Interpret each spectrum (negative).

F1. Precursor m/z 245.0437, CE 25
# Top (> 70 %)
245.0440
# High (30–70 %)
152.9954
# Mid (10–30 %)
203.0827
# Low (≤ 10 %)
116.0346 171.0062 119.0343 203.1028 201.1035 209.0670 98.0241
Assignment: The ion is C6H14O8P-. This scan alone may not settle the call. RT = 48 s

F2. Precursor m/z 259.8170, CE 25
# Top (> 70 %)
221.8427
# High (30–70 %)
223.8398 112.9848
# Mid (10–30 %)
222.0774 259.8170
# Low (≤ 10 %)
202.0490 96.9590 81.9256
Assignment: Likely inorganic or metal-containing ion. Confidence 0.80. RT = 48 s

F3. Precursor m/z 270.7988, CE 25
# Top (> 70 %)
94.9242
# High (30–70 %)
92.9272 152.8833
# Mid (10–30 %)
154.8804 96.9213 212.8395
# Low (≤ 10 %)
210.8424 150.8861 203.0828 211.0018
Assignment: Likely inorganic or metal-containing ion. Confidence 0.80. RT = 48 s

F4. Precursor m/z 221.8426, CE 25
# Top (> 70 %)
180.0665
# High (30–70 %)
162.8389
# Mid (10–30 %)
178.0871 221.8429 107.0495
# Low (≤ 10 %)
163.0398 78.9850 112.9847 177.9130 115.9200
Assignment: Likely inorganic or metal-containing ion. Confidence 0.80. The spectrum may be mixed. RT = 48 s

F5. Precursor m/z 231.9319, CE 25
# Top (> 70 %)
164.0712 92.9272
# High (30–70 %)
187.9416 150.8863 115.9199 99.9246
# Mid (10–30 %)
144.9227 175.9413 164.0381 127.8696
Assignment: Likely inorganic or metal-containing ion. Confidence 0.80. RT = 49 s

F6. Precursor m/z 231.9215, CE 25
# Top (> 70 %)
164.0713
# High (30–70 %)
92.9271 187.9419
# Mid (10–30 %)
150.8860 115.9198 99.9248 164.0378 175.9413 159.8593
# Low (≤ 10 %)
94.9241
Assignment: Likely inorganic or metal-containing ion. Confidence 0.80. The spectrum may be mixed. RT = 49 s

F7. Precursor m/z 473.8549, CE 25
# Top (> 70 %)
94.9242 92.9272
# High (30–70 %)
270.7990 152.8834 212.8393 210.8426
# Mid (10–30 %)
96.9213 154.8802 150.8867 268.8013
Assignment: Likely inorganic or metal-containing ion. Confidence 0.80. RT = 49 s

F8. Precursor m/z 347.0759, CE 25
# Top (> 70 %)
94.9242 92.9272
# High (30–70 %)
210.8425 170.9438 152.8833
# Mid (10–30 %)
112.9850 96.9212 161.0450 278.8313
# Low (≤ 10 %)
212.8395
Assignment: Likely inorganic or metal-containing ion. Confidence 0.80. The spectrum may be mixed. RT = 49 s

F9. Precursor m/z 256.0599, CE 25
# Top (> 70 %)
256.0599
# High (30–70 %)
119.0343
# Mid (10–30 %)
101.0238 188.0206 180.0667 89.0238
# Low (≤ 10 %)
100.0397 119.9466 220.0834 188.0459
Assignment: The ion is C8H15ClNO6-. RT = 49 s

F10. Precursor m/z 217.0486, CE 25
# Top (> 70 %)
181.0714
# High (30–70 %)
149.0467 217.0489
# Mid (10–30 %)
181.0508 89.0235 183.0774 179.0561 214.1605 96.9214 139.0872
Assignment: [M+Cl]- of C6H14O6; a weak lead is Mannitol, OCC(O)C(O)C(O)C(O)CO or something close to it. RT = 50 s

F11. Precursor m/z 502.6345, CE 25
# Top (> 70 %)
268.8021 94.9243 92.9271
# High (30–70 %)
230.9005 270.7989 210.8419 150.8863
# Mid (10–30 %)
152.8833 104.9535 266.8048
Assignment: Likely inorganic or metal-containing ion. Confidence 0.80. RT = 50 s

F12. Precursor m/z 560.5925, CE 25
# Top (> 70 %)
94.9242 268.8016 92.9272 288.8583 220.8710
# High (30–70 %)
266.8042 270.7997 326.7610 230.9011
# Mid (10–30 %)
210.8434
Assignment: Likely inorganic or metal-containing ion. Confidence 0.80. RT = 50 s

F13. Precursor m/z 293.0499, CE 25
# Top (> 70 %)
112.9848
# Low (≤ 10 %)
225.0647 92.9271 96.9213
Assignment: Likely inorganic or metal-containing ion. Confidence 0.80. RT = 50 s

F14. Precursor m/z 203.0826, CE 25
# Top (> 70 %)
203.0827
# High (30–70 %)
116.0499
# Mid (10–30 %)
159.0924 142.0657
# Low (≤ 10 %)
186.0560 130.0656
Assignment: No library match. Formula: undetermined. Neutral losses: NH3 to 186.0560, CO2 to 159.0924. RT = 51 s

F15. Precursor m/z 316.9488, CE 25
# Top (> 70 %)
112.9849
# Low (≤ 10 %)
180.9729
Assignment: Probably not a sample metabolite as such: salt cluster ion, C5HO6F6Na2-. Confidence 0.95. RT = 51 s

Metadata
Source: Homo sapiens
Acquired on: ABI Sciex 6600 TripleTOF
Preparation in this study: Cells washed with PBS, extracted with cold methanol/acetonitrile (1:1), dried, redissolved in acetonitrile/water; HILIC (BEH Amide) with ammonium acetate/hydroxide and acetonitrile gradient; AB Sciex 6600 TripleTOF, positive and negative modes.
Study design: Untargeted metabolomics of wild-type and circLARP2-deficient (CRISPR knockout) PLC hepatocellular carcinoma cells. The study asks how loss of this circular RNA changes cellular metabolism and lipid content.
Material: Cultured cells
Genotype: circLARP2 knockout
Strain: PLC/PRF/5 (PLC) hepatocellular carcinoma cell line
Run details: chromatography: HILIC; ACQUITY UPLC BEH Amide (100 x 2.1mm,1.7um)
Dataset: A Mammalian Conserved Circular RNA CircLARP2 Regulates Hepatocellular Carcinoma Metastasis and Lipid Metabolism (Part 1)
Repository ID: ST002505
